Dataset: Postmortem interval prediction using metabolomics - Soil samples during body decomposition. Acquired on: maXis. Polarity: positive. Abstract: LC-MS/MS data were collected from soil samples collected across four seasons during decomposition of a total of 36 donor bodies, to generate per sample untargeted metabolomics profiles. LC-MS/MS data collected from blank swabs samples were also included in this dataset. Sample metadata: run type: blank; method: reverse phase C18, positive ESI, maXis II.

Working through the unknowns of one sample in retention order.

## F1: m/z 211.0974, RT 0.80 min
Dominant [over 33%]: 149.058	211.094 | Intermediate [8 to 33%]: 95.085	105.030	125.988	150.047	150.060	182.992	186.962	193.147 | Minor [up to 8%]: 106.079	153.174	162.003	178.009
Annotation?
Likely 2-(2-Hydroxyethoxy)ethyl benzoate, O=C(OCCOCCO)c1ccccc1 (C11H14O4, [M+H]+). Class: Benzene and substituted derivatives. A better scan would help confirm this. Estimated probability 0.71.
Ranked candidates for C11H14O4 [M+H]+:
  71% 2-(2-Hydroxyethoxy)ethyl benzoate, O=C(OCCOCCO)c1ccccc1
  29% none of these
Assigned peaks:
  95.085 C7H11+
  149.058 C9H9O2+ (piece *CCOC(=O)c1ccccc1)
  211.094 C11H15O4+ precursor

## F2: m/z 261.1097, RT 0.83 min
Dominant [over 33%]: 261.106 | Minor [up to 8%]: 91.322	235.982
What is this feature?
The ion is C13H18NaO4+. Another ion of the same compound would help confirm this.

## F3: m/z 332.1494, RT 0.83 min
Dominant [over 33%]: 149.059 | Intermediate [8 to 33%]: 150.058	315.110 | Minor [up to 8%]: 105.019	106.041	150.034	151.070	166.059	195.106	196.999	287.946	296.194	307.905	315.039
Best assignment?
Likely formula C18H18O5 ([M+NH4]+, ion C18H22NO5+). A better scan would help confirm this. Estimated probability 0.71.
Ranked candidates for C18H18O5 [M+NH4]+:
  32% Diethylene glycol dibenzoate, O=C(OCCOCCOC(=O)c1ccccc1)c1ccccc1
  68% none of these
Assigned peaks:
  105.019 C3H5O4+
  149.059 C9H9O2+

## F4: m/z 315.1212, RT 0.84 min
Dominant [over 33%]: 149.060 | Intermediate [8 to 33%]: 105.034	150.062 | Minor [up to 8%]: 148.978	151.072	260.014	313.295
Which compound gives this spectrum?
[M+H]+ of C18H18O5; probably Diethylene glycol dibenzoate, O=C(OCCOCCOC(=O)c1ccccc1)c1ccccc1 or a near isomer. Estimated probability 0.89.
Ranked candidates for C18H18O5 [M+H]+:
  42% Diethylene glycol dibenzoate, O=C(OCCOCCOC(=O)c1ccccc1)c1ccccc1
  58% none of these
Assigned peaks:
  105.034 C7H5O+
  149.060 C9H9O2+

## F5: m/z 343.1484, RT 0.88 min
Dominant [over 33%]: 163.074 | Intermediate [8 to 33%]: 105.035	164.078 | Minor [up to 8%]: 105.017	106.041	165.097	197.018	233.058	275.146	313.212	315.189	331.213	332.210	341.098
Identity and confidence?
Ranked ion formulas (unconfirmed): C15H23N2O7+, score 0.12. By mass alone: 105.017 C3H5O4+.

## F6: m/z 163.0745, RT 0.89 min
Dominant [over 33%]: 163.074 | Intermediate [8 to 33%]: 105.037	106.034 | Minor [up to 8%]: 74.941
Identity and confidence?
Best ion formula, uncertain: C10H11O2+.

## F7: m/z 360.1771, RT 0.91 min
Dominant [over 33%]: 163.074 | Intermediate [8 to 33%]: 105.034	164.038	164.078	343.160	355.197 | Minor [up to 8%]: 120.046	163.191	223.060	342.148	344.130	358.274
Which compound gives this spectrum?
Tentatively Di(propylene glycol) dibenzoate, CC(COCC(C)OC(=O)c1ccccc1)OC(=O)c1ccccc1 (C20H22O5, [M+NH4]+). Class: Benzene and substituted derivatives. Estimated probability 0.60.
Ranked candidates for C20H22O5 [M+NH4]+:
  60% Di(propylene glycol) dibenzoate, CC(COCC(C)OC(=O)c1ccccc1)OC(=O)c1ccccc1
  14% 2-(2-benzoyloxypropoxy)propyl benzoate, CC(COC(=O)c1ccccc1)OCC(C)OC(=O)c1ccccc1
  6% 2-(1-benzoyloxypropan-2-yloxy)propyl benzoate, CC(COC(=O)c1ccccc1)OC(C)COC(=O)c1ccccc1
  4% 3-(3-benzoyloxypropoxy)propyl benzoate, O=C(OCCCOCCCOC(=O)c1ccccc1)c1ccccc1
  16% none of these
Assigned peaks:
  105.034 C7H5O+
  163.074 C10H11O2+
  223.060 C11H11O5+

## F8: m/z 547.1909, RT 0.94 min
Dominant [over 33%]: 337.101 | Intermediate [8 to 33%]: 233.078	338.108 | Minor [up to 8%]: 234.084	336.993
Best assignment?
Ranked ion formulas (unconfirmed): C26H31N2O11+, score 0.08.

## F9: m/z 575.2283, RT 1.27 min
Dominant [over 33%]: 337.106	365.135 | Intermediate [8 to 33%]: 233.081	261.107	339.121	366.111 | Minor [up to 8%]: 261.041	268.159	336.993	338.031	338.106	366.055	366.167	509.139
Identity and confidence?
Likely formula C31H36O9 ([M+Na]+, ion C31H36NaO9+). A better scan would help confirm this. Estimated probability 0.71.
Assigned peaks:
  233.081 C13H13O4+
  261.041 C13H9O6+
  261.107 C13H18NaO4+

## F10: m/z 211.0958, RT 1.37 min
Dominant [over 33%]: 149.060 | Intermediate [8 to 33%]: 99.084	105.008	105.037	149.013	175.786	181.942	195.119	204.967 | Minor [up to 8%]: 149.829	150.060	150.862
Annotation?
Likely 2-(2-Hydroxyethoxy)ethyl benzoate, O=C(OCCOCCO)c1ccccc1 (C11H14O4, [M+H]+). Class: Benzene and substituted derivatives. A better scan would help confirm this. Estimated probability 0.74.
Ranked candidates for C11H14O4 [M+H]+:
  74% 2-(2-Hydroxyethoxy)ethyl benzoate, O=C(OCCOCCO)c1ccccc1
  26% none of these
Assigned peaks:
  149.060 C9H9O2+ (piece *CCOC(=O)c1ccccc1)

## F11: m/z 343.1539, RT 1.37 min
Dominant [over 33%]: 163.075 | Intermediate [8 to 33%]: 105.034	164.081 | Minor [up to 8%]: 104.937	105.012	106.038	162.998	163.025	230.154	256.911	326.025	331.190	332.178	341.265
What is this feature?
Tentatively Di(propylene glycol) dibenzoate, CC(COCC(C)OC(=O)c1ccccc1)OC(=O)c1ccccc1 (C20H22O5, [M+H]+). Class: Benzene and substituted derivatives. A better scan would help confirm this. Estimated probability 0.54.
Ranked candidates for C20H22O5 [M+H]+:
  54% Di(propylene glycol) dibenzoate, CC(COCC(C)OC(=O)c1ccccc1)OC(=O)c1ccccc1
  18% 2-(2-benzoyloxypropoxy)propyl benzoate, CC(COC(=O)c1ccccc1)OCC(C)OC(=O)c1ccccc1
  6% 3-(3-benzoyloxypropoxy)propyl benzoate, O=C(OCCCOCCCOC(=O)c1ccccc1)c1ccccc1
  6% 2-(1-benzoyloxypropan-2-yloxy)propyl benzoate, CC(COC(=O)c1ccccc1)OC(C)COC(=O)c1ccccc1
  16% none of these
Assigned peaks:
  105.034 C7H5O+
  163.075 C10H11O2+

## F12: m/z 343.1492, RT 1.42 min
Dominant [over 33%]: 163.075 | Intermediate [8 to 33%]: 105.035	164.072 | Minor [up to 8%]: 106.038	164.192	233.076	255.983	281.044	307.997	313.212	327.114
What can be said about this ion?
Tentatively Di(propylene glycol) dibenzoate, CC(COCC(C)OC(=O)c1ccccc1)OC(=O)c1ccccc1 (C20H22O5, [M+H]+). A better scan would help confirm this. Estimated probability 0.51.
Ranked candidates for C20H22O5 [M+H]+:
  51% Di(propylene glycol) dibenzoate, CC(COCC(C)OC(=O)c1ccccc1)OC(=O)c1ccccc1
  16% 2-(2-benzoyloxypropoxy)propyl benzoate, CC(COC(=O)c1ccccc1)OCC(C)OC(=O)c1ccccc1
  5% 3-(3-benzoyloxypropoxy)propyl benzoate, O=C(OCCCOCCCOC(=O)c1ccccc1)c1ccccc1
  5% 2-(1-benzoyloxypropan-2-yloxy)propyl benzoate, CC(COC(=O)c1ccccc1)OC(C)COC(=O)c1ccccc1
  23% none of these
Assigned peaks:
  163.075 C10H11O2+

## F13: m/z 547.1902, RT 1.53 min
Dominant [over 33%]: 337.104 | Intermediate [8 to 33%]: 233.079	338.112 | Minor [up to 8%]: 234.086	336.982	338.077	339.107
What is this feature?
Ranked ion formulas (unconfirmed): C26H31N2O11+, score 0.10.

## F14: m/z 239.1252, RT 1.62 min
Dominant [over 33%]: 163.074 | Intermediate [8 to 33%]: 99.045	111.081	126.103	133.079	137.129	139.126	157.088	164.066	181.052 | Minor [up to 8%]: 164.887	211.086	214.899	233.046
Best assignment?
Likely formula C13H18O4 ([M+H]+, ion C13H19O4+). A better scan would help confirm this. Estimated probability 0.84.
Ranked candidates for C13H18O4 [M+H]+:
  29% 1-(2-hydroxypropoxy)propan-2-yl benzoate, CC(O)COCC(C)OC(=O)c1ccccc1
  6% 1-(1-hydroxypropan-2-yloxy)propan-2-yl benzoate, CC(CO)OCC(C)OC(=O)c1ccccc1
  65% none of these
Assigned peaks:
  99.045 C5H7O2+
  111.081 C7H11O+
  163.074 C10H11O2+ (C3H8O2 lost)

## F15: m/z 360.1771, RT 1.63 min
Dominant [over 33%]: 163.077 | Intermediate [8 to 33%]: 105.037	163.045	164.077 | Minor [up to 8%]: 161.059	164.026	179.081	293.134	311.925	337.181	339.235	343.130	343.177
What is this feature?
[M+NH4]+ of C20H22O5; probably Di(propylene glycol) dibenzoate, CC(COCC(C)OC(=O)c1ccccc1)OC(=O)c1ccccc1 or a near isomer. Class: Benzene and substituted derivatives. A better scan would help confirm this. Estimated probability 0.78.
Ranked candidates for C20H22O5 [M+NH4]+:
  46% Di(propylene glycol) dibenzoate, CC(COCC(C)OC(=O)c1ccccc1)OC(=O)c1ccccc1
  19% 2-(2-benzoyloxypropoxy)propyl benzoate, CC(COC(=O)c1ccccc1)OCC(C)OC(=O)c1ccccc1
  9% 2-(1-benzoyloxypropan-2-yloxy)propyl benzoate, CC(COC(=O)c1ccccc1)OC(C)COC(=O)c1ccccc1
  8% 3-(3-benzoyloxypropoxy)propyl benzoate, O=C(OCCCOCCCOC(=O)c1ccccc1)c1ccccc1
  18% none of these
Assigned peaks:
  161.059 C10H9O2+
  163.077 C10H11O2+

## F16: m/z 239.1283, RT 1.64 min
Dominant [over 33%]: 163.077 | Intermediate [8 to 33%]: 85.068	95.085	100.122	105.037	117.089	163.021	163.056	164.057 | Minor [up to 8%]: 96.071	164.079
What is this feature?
Likely formula C13H18O4 ([M+H]+, ion C13H19O4+). Class: Benzene and substituted derivatives. A better scan would help confirm this. Estimated probability 0.84.
Ranked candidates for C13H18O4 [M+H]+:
  29% 1-(2-hydroxypropoxy)propan-2-yl benzoate, CC(O)COCC(C)OC(=O)c1ccccc1
  6% 1-(1-hydroxypropan-2-yloxy)propan-2-yl benzoate, CC(CO)OCC(C)OC(=O)c1ccccc1
  65% none of these
Assigned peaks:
  95.085 C7H11+
  117.089 C6H13O2+
  163.077 C10H11O2+ (C3H8O2 lost)

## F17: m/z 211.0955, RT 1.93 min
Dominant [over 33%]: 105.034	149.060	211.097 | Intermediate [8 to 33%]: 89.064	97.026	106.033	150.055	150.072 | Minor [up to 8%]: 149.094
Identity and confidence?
Likely 2-(2-Hydroxyethoxy)ethyl benzoate, O=C(OCCOCCO)c1ccccc1 (C11H14O4, [M+H]+). Class: Benzene and substituted derivatives. A better scan would help confirm this. Estimated probability 0.77.
Ranked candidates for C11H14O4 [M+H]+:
  77% 2-(2-Hydroxyethoxy)ethyl benzoate, O=C(OCCOCCO)c1ccccc1
  23% none of these
Assigned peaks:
  105.034 C7H5O+ benzoyl
  149.060 C9H9O2+ (piece *CCOC(=O)c1ccccc1)
  211.097 C11H15O4+ precursor

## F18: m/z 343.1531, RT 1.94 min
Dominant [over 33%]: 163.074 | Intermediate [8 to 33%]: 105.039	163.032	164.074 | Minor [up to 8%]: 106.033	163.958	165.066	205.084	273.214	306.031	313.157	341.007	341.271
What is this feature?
Tentatively Di(propylene glycol) dibenzoate, CC(COCC(C)OC(=O)c1ccccc1)OC(=O)c1ccccc1 (C20H22O5, [M+H]+). Class: Benzene and substituted derivatives. A better scan would help confirm this. Estimated probability 0.56.
Ranked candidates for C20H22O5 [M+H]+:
  56% Di(propylene glycol) dibenzoate, CC(COCC(C)OC(=O)c1ccccc1)OC(=O)c1ccccc1
  10% 2-(2-benzoyloxypropoxy)propyl benzoate, CC(COC(=O)c1ccccc1)OCC(C)OC(=O)c1ccccc1
  9% 3-(3-benzoyloxypropoxy)propyl benzoate, O=C(OCCCOCCCOC(=O)c1ccccc1)c1ccccc1
  8% 2-(1-benzoyloxypropan-2-yloxy)propyl benzoate, CC(COC(=O)c1ccccc1)OC(C)COC(=O)c1ccccc1
  17% none of these
Assigned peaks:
  163.074 C10H11O2+
  205.084 C12H13O3+

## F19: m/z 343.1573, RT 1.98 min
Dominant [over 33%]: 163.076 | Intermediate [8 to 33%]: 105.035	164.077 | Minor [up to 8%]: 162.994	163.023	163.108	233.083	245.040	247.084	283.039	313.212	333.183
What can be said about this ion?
[M+H]+ of C20H22O5; probably Di(propylene glycol) dibenzoate, CC(COCC(C)OC(=O)c1ccccc1)OC(=O)c1ccccc1 or a near isomer. Class: Benzene and substituted derivatives. A better scan would help confirm this. Estimated probability 0.78.
Ranked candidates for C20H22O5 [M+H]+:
  35% Di(propylene glycol) dibenzoate, CC(COCC(C)OC(=O)c1ccccc1)OC(=O)c1ccccc1
  8% 2-(2-benzoyloxypropoxy)propyl benzoate, CC(COC(=O)c1ccccc1)OCC(C)OC(=O)c1ccccc1
  7% 3-(3-benzoyloxypropoxy)propyl benzoate, O=C(OCCCOCCCOC(=O)c1ccccc1)c1ccccc1
  6% 2-(1-benzoyloxypropan-2-yloxy)propyl benzoate, CC(COC(=O)c1ccccc1)OC(C)COC(=O)c1ccccc1
  44% none of these
Assigned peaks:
  105.035 C7H5O+
  163.076 C10H11O2+
  233.083 C13H13O4+

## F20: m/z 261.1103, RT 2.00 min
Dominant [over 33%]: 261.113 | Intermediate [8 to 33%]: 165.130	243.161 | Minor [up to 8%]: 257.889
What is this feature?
The ion is C13H18NaO4+. Another ion of the same compound would help confirm this.

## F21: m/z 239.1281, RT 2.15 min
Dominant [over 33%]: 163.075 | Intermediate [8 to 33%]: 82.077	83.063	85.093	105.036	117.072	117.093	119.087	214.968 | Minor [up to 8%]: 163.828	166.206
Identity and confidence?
Likely formula C13H18O4 ([M+H]+, ion C13H19O4+). Class: Benzene and substituted derivatives. A better scan would help confirm this. Estimated probability 0.93.
Ranked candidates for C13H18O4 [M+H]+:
  30% 1-(2-hydroxypropoxy)propan-2-yl benzoate, CC(O)COCC(C)OC(=O)c1ccccc1
  11% 3-(3-hydroxypropoxy)propyl benzoate, O=C(OCCCOCCCO)c1ccccc1
  5% 2-(2-hydroxypropoxy)propyl benzoate, CC(O)COC(C)COC(=O)c1ccccc1
  5% 1-(1-hydroxypropan-2-yloxy)propan-2-yl benzoate, CC(CO)OCC(C)OC(=O)c1ccccc1
  3% 2-(1-hydroxypropan-2-yloxy)propyl benzoate, CC(CO)OC(C)COC(=O)c1ccccc1
  46% none of these
Assigned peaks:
  119.087 C9H11+
  163.075 C10H11O2+ (C3H8O2 lost)

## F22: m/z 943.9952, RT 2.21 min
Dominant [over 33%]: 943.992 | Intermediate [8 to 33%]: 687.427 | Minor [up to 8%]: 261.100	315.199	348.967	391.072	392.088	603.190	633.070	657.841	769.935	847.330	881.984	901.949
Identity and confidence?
Neutral losses: C3H6 to 901.949.

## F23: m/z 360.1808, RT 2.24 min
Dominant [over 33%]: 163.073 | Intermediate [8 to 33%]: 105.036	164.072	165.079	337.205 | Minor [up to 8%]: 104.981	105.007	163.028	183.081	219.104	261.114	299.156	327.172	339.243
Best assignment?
The ion is C20H26NO5+. A better scan would help confirm this. Much of the strong signal is not assigned to this ion.

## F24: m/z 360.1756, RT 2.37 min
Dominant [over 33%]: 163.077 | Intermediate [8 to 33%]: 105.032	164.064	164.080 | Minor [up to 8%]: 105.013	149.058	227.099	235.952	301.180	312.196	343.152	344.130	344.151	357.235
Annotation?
Tentatively Di(propylene glycol) dibenzoate, CC(COCC(C)OC(=O)c1ccccc1)OC(=O)c1ccccc1 (C20H22O5, [M+NH4]+). Class: Benzene and substituted derivatives. Estimated probability 0.60.
Ranked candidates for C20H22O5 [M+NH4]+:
  60% Di(propylene glycol) dibenzoate, CC(COCC(C)OC(=O)c1ccccc1)OC(=O)c1ccccc1
  14% 2-(2-benzoyloxypropoxy)propyl benzoate, CC(COC(=O)c1ccccc1)OCC(C)OC(=O)c1ccccc1
  6% 2-(1-benzoyloxypropan-2-yloxy)propyl benzoate, CC(COC(=O)c1ccccc1)OC(C)COC(=O)c1ccccc1
  4% 3-(3-benzoyloxypropoxy)propyl benzoate, O=C(OCCCOCCCOC(=O)c1ccccc1)c1ccccc1
  16% none of these
Assigned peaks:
  105.032 C7H5O+
  163.077 C10H11O2+
  344.151 C19H22NO5+ (CH4 lost)

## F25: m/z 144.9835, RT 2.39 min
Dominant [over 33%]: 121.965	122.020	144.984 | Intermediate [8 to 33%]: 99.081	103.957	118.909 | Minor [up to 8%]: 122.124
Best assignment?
Likely inorganic or metal-containing ion. Estimated probability 0.80.

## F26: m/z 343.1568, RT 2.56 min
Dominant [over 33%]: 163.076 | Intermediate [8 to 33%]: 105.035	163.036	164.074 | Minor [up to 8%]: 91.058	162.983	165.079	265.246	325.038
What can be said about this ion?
Tentatively Di(propylene glycol) dibenzoate, CC(COCC(C)OC(=O)c1ccccc1)OC(=O)c1ccccc1 (C20H22O5, [M+H]+). A better scan would help confirm this. Estimated probability 0.53.
Ranked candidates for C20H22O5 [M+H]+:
  53% Di(propylene glycol) dibenzoate, CC(COCC(C)OC(=O)c1ccccc1)OC(=O)c1ccccc1
  4% 2-(2-benzoyloxypropoxy)propyl benzoate, CC(COC(=O)c1ccccc1)OCC(C)OC(=O)c1ccccc1
  43% none of these
Assigned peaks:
  163.076 C10H11O2+

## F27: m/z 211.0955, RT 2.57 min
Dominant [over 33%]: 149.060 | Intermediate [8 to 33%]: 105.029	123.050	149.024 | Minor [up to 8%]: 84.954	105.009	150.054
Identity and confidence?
Likely 2-(2-Hydroxyethoxy)ethyl benzoate, O=C(OCCOCCO)c1ccccc1 (C11H14O4, [M+H]+). Class: Benzene and substituted derivatives. A better scan would help confirm this. Estimated probability 0.77.
Ranked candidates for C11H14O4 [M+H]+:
  77% 2-(2-Hydroxyethoxy)ethyl benzoate, O=C(OCCOCCO)c1ccccc1
  23% none of these
Assigned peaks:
  149.024 C8H5O3+ (C3H10O lost)
  149.060 C9H9O2+ (piece *CCOC(=O)c1ccccc1)

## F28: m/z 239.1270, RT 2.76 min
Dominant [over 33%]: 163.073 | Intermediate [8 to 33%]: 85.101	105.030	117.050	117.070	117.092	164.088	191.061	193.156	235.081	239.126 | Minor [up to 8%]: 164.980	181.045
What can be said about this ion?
The ion is C13H19O4+. A better scan would help confirm this. Much of the strong signal is not assigned to this ion.

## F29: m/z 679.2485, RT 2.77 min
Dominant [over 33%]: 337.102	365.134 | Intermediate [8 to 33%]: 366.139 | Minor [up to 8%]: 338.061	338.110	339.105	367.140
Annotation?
Ranked ion formulas (unconfirmed): C40H39O10+, score 0.15; C29H43O18+, score 0.15.
